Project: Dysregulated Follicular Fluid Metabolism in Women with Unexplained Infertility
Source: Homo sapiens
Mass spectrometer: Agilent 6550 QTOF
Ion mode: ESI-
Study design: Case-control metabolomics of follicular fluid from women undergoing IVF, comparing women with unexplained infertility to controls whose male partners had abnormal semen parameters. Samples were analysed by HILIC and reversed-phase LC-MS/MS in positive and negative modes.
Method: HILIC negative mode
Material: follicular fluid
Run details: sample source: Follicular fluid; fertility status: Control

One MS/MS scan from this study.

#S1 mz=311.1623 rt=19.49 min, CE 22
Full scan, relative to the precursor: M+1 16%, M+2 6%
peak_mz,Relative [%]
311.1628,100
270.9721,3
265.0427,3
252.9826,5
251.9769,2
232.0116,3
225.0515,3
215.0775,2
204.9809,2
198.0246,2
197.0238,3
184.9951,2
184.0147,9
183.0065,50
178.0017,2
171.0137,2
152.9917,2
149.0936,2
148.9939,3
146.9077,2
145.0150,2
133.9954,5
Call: Best ion formula, uncertain: C20H23O3-. Estimated probability 0.66.
